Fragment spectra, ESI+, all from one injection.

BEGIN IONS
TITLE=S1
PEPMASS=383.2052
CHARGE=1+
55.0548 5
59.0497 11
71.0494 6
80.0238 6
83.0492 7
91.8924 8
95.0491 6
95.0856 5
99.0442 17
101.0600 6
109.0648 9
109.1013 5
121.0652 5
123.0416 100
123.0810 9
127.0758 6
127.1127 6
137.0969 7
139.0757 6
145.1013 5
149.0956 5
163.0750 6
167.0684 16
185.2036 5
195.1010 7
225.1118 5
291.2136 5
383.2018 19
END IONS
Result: By mass alone: 145.1013 C11H13+, 139.0757 C8H11O2+, 127.0758 C7H11O2+, 123.0810 C8H11O+, 109.0648 C7H9O+, 101.0600 C5H9O2+, 99.0442 C5H7O2+, 95.0856 C7H11+, 95.0491 C6H7O+, 83.0492 C5H7O+, 71.0494 C4H7O+, 59.0497 C3H7O+. No confident formula. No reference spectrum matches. tR 3.4 min.

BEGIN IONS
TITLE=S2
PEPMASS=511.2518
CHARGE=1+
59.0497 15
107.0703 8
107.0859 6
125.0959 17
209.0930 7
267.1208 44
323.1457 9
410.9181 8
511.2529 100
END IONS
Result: Tentative composition C24H40NaO10+. tR 4.0 min.
Peak formulas, by exact mass: 511.2529: precursor; 267.1208: C12H20NaO5+; 125.0959: C8H13O+; 107.0859: C8H11+; 107.0703: C4H11O3+; 59.0497: C3H7O+

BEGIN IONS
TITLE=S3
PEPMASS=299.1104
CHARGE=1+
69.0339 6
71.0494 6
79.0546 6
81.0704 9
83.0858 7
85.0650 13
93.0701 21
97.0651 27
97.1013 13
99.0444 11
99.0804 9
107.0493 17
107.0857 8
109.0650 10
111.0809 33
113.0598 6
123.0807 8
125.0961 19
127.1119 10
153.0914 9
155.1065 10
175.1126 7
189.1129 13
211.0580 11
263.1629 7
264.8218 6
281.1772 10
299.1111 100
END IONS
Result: Tentative composition C12H20NaO7+. tR 3.6 min.
Peak formulas, by exact mass: 299.1111: precursor; 211.0580: C8H12NaO5+; 189.1129: C9H17O4+; 155.1065: C9H15O2+; 153.0914: C9H13O2+; 127.1119: C8H15O+; 125.0961: C8H13O+; 123.0807: C8H11O+; 113.0598: C6H9O2+; 111.0809: C7H11O+; 109.0650: C7H9O+; 107.0857: C8H11+; 107.0493: C7H7O+; 99.0804: C6H11O+; 99.0444: C5H7O2+; 97.1013: C7H13+; 97.0651: C6H9O+; 93.0701: C7H9+; 85.0650: C5H9O+; 83.0858: C6H11+; 81.0704: C6H9+; 79.0546: C6H7+; 71.0494: C4H7O+; 69.0339: C4H5O+

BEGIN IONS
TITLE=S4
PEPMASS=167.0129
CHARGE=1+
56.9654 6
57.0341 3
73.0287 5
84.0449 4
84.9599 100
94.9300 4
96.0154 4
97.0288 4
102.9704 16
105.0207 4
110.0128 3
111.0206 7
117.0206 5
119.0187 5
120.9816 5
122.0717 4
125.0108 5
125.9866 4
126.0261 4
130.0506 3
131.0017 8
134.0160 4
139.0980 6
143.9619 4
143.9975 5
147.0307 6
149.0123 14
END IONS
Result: By mass alone: 73.0287 C3H5O2+. No confident formula. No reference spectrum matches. tR 0.2 min.

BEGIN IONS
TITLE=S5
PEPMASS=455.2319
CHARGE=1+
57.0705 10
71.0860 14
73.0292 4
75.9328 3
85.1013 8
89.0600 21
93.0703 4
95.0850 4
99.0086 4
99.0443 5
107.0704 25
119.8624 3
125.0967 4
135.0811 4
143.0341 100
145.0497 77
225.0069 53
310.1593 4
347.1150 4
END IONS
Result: C20H39O9S+; most likely C20H38O9S as [M+H]+. No structure assigned. Class: Fatty Acyls. tR 5.1 min.
Peak formulas, by exact mass: 225.0069: C6H9O7S+; 145.0497: C6H9O4+; 143.0341: C6H7O4+; 125.0967: C8H13O+; 107.0704: C4H11O3+; 99.0443: C5H7O2+; 99.0086: C4H3O3+; 95.0850: C7H11+; 93.0703: C7H9+; 89.0600: C4H9O2+; 85.1013: C6H13+; 73.0292: C3H5O2+; 71.0860: C5H11+; 57.0705: C4H9+
Structure candidates for C20H38O9S [M+H]+, most likely first: 4-[2-(2-dodecoxyethoxy)ethoxy]-4-oxo-3-sulfobutanoic acid, CCCCCCCCCCCCOCCOCCOC(=O)C(CC(=O)O)S(=O)(=O)O (0.08); 4-[2-(2-dodecoxyethoxy)ethoxy]-4-oxo-2-sulfobutanoic acid, CCCCCCCCCCCCOCCOCCOC(=O)CC(C(=O)O)S(=O)(=O)O (0.04); not listed (0.88)

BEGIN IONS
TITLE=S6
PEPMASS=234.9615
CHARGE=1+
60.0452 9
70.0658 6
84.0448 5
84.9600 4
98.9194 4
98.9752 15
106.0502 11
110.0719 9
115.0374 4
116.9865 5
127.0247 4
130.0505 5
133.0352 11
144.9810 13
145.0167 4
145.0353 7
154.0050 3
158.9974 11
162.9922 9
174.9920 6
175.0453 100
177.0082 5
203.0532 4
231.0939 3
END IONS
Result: Likely inorganic or metal-containing ion. This scan alone may not settle the call. tR 0.2 min.

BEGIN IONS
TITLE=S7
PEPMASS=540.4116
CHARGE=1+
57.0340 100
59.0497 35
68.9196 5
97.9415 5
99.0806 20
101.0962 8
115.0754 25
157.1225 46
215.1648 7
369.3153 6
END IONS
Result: C27H58NO9+; most likely C27H54O9 as [M+NH4]+. No structure assigned. Class: Organooxygen compounds. tR 5.0 min.
Peak formulas, by exact mass: 215.1648: C12H23O3+; 157.1225: C9H17O2+; 115.0754: C6H11O2+; 101.0962: C6H13O+; 99.0806: C6H11O+; 59.0497: C3H7O+; 57.0340: C3H5O+
Structure candidates for C27H54O9 [M+NH4]+, most likely first: C=CCOCC(C)OCC(C)OCC(C)OCC(C)OCC(C)OCC(C)OCC(C)OCC(C)O (in silico) (0.19); C=CCOC(C)COC(C)COC(C)COC(C)COC(C)COC(C)COC(C)COC(C)CO (in silico) (0.03); not listed (0.78)

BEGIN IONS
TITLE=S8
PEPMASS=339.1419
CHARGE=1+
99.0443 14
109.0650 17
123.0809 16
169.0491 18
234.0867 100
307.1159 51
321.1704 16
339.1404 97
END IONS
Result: Tentative composition C15H24NaO7+. tR 2.7 min.
Peak formulas, by exact mass: 339.1404: precursor; 307.1159: C14H20NaO6+; 234.0867: C11H15NaO4+•; 169.0491: C8H9O4+; 123.0809: C8H11O+; 109.0650: C7H9O+; 99.0443: C5H7O2+

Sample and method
Species: Homo sapiens
Mass spectrometer: Q Exactive
Material: skin swab
Data set: Pharm vs Control Skin study
Tags: Skin, Metabolomics, Drugs
MassIVE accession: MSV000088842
